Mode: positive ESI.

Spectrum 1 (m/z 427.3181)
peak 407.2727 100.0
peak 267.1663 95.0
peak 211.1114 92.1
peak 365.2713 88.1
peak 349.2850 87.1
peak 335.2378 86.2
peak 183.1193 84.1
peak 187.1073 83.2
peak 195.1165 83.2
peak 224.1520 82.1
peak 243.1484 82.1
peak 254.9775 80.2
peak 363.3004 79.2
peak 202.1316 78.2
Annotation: Tentative composition C28H43O3+. This scan alone may not settle the call. RT = 467 s

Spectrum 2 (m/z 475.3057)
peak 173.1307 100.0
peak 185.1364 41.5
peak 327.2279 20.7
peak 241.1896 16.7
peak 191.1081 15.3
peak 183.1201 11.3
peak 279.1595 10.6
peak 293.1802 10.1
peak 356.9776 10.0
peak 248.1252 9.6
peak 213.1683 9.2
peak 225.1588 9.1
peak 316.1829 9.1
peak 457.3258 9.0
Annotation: Tentative composition C28H43O6+. This ion alone may not settle the call. Much of the strong signal is not assigned to this ion. RT = 479 s

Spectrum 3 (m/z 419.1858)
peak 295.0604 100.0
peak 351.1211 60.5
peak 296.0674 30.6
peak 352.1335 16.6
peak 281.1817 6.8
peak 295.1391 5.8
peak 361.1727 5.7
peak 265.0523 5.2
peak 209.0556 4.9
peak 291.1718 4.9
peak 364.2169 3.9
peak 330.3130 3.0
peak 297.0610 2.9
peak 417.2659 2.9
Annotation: No formula scored well. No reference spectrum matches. RT = 484 s

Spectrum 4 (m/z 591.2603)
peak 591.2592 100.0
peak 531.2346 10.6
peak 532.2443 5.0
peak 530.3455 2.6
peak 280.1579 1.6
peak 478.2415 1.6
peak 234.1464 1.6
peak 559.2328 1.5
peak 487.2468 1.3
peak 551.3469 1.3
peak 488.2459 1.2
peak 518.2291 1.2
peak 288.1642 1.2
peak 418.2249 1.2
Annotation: Precursor loses CH4O to 559.2328. Ranked ion formulas (unconfirmed): C30H38F3N4O3S+ (score 0.09, explains 89%). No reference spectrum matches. RT = 497 s

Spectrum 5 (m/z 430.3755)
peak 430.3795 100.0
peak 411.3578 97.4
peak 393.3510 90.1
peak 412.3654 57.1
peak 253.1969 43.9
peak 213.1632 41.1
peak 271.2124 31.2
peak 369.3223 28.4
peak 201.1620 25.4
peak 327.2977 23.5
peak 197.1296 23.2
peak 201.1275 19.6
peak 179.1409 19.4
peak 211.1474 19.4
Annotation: Tentative composition C29H49O2+. What was isolated is the M+1 isotope of that ion. RT = 571 s

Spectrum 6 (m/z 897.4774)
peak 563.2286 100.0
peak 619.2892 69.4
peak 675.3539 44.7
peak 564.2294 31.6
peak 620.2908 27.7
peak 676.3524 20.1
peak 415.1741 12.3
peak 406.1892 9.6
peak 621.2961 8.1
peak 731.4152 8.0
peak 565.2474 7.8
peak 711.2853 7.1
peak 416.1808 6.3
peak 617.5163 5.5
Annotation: Tentative composition C53H69O12+. Estimated probability 0.57. RT = 608 s.
Peak formulas, by exact mass: 731.4152 C44H59O9+ (C9H10O3 lost) | 675.3539 C40H51O9+ | 619.2892 C36H43O9+ | 563.2286 C32H35O9+ | 415.1741 C23H27O7+
Possible structures for C53H68O12 [M+H]+ (probability): CC(C)(C)c1cc(CCC(=O)OCC(COC(=O)CCc2ccc(O)cc2)(COC(=O)CCc2ccc(O)cc2)COC(=O)CCc2cc(C(C)(C)C)c(O)c(C(C)(C)C)c2)ccc1O (in silico) (0.14) | something else (0.86)

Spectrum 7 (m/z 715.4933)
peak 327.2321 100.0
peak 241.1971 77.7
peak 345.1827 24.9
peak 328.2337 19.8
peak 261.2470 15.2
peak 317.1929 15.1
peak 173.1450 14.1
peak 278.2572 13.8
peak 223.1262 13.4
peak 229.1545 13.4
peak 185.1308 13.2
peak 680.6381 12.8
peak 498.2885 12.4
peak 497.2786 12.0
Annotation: Tentative composition C46H67O6+. This ion alone may not settle the call. RT = 626 s

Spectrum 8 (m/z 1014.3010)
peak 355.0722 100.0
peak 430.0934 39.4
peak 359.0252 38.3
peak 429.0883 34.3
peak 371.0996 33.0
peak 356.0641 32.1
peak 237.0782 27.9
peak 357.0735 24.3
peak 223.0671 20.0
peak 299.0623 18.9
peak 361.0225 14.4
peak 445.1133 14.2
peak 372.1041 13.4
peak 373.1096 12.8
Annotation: Likely siloxane background ion. Estimated probability 0.95. RT = 664 s

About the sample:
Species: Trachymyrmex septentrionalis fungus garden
Instrument: maXis
Sample: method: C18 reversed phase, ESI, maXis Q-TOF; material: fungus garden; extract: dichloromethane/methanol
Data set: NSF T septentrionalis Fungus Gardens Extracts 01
